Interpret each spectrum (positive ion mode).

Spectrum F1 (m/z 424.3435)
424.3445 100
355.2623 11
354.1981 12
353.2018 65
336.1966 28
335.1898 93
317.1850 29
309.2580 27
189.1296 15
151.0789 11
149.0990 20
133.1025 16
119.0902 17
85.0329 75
Peaks explained: 189.1296 C13H17O+, 133.1025 C10H13+. Ion formula probably C25H46NO4+. Some main peaks are unassigned, so the spectrum may be mixed. Retention 6.7 min.

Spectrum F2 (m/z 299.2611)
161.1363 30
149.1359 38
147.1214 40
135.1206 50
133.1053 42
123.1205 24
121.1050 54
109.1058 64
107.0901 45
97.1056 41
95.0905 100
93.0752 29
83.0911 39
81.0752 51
Ion formula probably C18H35O3+. A better scan would help confirm this. Some main peaks are unassigned, so the spectrum may be mixed. Retention 6.8 min.

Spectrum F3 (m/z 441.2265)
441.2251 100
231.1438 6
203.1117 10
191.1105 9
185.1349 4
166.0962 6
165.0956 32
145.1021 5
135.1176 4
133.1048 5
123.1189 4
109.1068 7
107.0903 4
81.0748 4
Unassigned. Retention 7.0 min.

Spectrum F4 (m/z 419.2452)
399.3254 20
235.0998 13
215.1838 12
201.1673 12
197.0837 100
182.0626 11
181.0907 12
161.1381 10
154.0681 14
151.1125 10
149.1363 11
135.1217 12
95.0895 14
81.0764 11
Ion formula probably C24H35O6+. A better scan would help confirm this. Some main peaks are unassigned, so the spectrum may be mixed. Retention 7.0 min.

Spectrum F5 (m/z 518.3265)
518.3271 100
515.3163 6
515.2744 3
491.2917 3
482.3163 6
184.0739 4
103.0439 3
Ion formula probably C26H49NO7P+. A better scan would help confirm this. Retention 7.1 min.

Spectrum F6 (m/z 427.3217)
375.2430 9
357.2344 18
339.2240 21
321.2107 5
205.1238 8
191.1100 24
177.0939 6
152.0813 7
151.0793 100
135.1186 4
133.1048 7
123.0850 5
Fragments: 205.1238 C13H17O2+, 191.1100 C12H15O2+. Ion formula probably C28H43O3+. Some main peaks are unassigned, so the spectrum may be mixed. Retention 7.2 min.

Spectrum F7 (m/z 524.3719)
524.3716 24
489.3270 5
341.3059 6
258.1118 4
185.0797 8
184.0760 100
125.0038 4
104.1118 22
Ion formula C26H55NO7P+; adduct and structure open. A better scan would help confirm this. Confidence 0.98. Retention 7.3 min.

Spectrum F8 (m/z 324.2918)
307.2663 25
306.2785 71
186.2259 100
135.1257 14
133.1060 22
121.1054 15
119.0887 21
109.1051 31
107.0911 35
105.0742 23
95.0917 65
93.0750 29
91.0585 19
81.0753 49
Precursor loses NH3 to 307.2663. Ion formula C20H38NO2+; adduct and structure open. Some main peaks are unassigned, so the spectrum may be mixed. Retention 7.3 min.

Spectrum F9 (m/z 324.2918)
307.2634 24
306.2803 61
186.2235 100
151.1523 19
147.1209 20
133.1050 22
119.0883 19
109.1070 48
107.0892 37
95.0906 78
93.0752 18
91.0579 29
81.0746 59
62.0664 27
Probably NAE 18:2, C20H37NO2, as [M+H]+. Some main peaks are unassigned, so the spectrum may be mixed. Retention 7.4 min.

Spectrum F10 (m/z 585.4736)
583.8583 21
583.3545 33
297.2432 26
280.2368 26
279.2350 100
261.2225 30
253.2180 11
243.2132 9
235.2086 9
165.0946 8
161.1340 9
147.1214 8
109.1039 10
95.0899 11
Ion formula probably C34H65O7+. Retention 7.5 min.

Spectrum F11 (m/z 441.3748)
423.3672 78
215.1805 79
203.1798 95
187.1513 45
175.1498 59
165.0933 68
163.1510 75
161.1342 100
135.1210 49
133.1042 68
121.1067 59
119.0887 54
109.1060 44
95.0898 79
Precursor loses H2O to 423.3672. Ion formula C30H49O2+; adduct and structure open. Retention 7.5 min.

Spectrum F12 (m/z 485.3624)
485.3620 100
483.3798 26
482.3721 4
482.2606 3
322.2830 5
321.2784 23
Ion formula probably C29H50NaO4+. This ion alone may not settle the call. Retention 8.1 min.

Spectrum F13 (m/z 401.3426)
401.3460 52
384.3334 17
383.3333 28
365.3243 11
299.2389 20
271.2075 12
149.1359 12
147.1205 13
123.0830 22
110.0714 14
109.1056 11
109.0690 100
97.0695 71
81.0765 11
Precursor loses H2O to 383.3333, 2 H2O to 365.3243. Ion C27H45O2+, likely [M+H]+ of C27H44O2; structure open. Some main peaks are unassigned, so the spectrum may be mixed. Retention 8.2 min.

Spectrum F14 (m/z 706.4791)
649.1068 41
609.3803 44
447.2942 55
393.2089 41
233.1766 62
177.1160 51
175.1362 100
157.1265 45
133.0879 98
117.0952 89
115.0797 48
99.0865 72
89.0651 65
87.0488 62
Ion formula probably C36H68NO12+. The call may need more than this one scan. Retention 9.0 min.

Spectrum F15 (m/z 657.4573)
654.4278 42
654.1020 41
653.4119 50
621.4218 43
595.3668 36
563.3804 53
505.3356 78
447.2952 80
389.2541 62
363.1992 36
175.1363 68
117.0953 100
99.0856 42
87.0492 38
Ion formula probably C34H66NaO10+. The call may need more than this one scan. Some main peaks are unassigned, so the spectrum may be mixed. Retention 9.6 min.

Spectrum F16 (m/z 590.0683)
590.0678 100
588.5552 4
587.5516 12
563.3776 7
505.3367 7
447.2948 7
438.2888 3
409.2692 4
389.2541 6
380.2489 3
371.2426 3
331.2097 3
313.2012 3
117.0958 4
Reads as inorganic or metal-containing ion. A better scan would help confirm this. Confidence 0.78. Retention 10.1 min.

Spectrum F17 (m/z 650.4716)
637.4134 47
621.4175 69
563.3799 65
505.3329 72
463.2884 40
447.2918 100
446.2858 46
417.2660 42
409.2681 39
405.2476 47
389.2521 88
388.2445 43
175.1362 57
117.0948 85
Unknown. Retention 10.1 min.

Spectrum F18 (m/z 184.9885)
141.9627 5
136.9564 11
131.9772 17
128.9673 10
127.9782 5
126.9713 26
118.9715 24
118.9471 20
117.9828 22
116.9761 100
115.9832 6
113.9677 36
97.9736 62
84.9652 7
Reads as inorganic or metal-containing ion. Confidence 0.80. Retention 12.5 min.

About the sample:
Organism or sample type: Mus musculus
Acquired on: impact
Preparation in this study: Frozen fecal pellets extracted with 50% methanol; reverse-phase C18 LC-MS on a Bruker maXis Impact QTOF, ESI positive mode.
Sample metadata: infection phase: post; health: healthy; treatment: uninfected control; material: feces; extract: 50% methanol; latitude and longitude as deposited: 32.84 N, 117.26 W; time: day 3 post-infection; method: LC-MS C18 positive ESI, maXis Impact
Tags: Chagas, fecal, Trypanosoma cruzi
